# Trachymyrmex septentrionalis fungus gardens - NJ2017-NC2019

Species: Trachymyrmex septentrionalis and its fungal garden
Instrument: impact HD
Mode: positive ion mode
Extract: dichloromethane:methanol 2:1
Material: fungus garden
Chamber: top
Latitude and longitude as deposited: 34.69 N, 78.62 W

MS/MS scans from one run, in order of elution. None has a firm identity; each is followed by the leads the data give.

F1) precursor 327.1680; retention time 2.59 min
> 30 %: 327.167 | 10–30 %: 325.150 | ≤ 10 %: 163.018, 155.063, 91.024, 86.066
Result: Ion formula probably C17H24N2NaO3+. This scan alone may not settle the call.

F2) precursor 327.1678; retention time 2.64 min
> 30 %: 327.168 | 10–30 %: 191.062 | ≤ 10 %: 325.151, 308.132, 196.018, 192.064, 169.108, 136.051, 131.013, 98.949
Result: Ion formula probably C17H24N2NaO3+. This scan alone may not settle the call.

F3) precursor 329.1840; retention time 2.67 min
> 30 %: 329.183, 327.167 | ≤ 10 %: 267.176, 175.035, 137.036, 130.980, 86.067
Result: Ion formula probably C17H26N2NaO3+. This scan alone may not settle the call.

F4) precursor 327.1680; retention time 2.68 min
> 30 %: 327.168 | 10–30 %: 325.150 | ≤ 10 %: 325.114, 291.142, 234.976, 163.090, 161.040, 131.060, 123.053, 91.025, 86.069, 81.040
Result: Ion formula probably C17H24N2NaO3+. This scan alone may not settle the call.

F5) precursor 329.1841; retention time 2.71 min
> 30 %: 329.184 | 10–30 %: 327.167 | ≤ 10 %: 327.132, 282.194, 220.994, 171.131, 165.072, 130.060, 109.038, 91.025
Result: Ion formula probably C17H26N2NaO3+. This scan alone may not settle the call.

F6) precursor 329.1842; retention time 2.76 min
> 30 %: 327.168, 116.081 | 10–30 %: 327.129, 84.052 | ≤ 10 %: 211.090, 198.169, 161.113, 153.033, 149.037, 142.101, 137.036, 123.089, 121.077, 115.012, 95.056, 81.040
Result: Ion formula probably C17H26N2NaO3+. This scan alone may not settle the call.

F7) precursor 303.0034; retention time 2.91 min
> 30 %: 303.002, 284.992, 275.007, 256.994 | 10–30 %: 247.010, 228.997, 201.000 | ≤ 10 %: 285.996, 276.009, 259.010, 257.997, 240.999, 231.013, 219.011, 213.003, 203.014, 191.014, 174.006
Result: Reads as iron adduct ion (FeC13H13NO2S+). (p = 0.78)

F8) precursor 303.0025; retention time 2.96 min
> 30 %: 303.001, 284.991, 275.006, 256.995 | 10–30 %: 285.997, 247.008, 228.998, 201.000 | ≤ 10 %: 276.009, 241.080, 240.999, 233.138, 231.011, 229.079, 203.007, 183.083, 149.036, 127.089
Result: Reads as iron adduct ion (FeC13H13NO2S+). (p = 0.78)

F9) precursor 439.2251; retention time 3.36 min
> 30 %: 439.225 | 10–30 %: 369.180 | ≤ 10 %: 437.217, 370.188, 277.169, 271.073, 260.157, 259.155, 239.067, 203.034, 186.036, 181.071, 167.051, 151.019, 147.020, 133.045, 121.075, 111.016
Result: Not annotated.

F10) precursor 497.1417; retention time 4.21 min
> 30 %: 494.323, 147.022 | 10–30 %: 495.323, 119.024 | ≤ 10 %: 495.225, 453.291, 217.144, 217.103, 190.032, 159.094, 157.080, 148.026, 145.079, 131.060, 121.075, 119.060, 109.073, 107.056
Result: Ion formula probably C25H26ClN4O3S+. (p = 0.55).
Annotated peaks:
m/z 190.032 C10H8NOS+
m/z 131.060 C8H7N2+
m/z 119.060 C7H7N2+

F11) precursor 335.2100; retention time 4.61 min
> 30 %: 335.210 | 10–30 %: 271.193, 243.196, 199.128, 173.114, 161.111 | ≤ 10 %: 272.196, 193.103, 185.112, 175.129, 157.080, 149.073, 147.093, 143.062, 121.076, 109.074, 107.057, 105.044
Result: Neutral losses: CH2O2 + H2O to 271.193. Small ions: 121.076 C7H9N2+.

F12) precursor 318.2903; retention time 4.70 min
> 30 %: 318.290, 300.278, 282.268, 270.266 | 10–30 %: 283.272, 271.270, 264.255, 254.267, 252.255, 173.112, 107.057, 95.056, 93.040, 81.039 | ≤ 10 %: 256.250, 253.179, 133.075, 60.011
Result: Neutral losses: H2O to 300.278, 2 H2O to 282.268.

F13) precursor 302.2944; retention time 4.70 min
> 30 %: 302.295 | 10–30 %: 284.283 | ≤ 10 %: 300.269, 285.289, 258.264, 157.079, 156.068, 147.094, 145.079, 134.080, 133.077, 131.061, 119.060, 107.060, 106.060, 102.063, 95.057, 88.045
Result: Neutral losses: H2O to 284.283.

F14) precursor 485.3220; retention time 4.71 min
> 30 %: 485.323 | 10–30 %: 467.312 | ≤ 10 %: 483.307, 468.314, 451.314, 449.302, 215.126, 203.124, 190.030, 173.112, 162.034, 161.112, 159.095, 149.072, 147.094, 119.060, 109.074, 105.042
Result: Small ions: 119.060 C7H7N2+.

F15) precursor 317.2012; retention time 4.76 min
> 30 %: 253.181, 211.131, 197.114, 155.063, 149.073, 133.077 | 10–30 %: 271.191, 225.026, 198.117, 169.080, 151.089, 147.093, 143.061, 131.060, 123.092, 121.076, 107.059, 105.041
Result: Small ions: 131.060 C8H7N2+, 123.092 C7H11N2+, 121.076 C7H9N2+.

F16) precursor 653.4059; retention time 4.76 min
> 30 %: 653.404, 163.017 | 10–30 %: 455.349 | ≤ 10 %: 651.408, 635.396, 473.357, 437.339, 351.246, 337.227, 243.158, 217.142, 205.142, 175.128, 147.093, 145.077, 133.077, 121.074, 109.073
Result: Small ions: 145.077 C9H9N2+.

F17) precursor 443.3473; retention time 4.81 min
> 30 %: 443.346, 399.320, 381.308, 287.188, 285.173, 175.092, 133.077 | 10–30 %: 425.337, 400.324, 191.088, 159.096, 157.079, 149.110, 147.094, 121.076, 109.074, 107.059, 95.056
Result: Neutral losses: H2O to 425.337. Small ions: 121.076 C7H9N2+.

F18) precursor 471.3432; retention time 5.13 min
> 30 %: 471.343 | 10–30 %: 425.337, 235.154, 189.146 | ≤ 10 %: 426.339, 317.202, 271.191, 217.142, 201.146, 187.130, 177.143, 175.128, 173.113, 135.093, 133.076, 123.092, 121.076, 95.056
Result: Neutral losses: CH2O2 to 425.337. Small ions: 133.076 C8H9N2+, 123.092 C7H11N2+, 121.076 C7H9N2+.

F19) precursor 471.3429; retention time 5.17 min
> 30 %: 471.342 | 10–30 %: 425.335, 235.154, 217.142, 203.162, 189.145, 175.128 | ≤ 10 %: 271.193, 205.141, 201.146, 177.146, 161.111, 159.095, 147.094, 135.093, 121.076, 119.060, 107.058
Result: Small ions: 121.076 C7H9N2+.

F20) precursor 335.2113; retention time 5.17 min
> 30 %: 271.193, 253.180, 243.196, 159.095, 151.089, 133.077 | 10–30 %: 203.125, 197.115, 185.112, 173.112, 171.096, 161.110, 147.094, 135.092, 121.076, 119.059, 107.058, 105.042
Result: Small ions: 135.092 C8H11N2+, 121.076 C7H9N2+.

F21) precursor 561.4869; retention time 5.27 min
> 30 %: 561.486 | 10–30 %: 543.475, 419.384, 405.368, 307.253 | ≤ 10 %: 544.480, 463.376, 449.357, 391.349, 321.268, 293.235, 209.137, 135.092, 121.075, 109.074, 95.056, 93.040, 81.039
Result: Neutral losses: H2O to 543.475.

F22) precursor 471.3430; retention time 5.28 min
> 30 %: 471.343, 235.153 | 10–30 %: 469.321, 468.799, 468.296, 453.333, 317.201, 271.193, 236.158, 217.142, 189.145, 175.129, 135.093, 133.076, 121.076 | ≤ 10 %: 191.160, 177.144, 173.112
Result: Neutral losses: H2O to 453.333. Small ions: 133.076 C8H9N2+, 121.076 C7H9N2+.

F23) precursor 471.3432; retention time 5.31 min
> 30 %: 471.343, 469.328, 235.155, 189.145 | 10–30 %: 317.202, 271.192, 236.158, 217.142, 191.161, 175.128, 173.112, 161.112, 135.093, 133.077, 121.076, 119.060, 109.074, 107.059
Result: Small ions: 121.076 C7H9N2+, 119.060 C7H7N2+.

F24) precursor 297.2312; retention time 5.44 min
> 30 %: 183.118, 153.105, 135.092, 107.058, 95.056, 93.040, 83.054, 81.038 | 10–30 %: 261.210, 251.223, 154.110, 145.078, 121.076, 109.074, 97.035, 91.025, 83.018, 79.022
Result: Neutral losses: 2 H2O to 261.210. Small ions: 121.076 C7H9N2+.

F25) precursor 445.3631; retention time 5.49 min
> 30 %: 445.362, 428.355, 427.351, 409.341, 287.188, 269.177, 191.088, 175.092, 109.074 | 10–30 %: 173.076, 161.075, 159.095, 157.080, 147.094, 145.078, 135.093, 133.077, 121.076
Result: Neutral losses: H2O to 427.351, 2 H2O to 409.341.
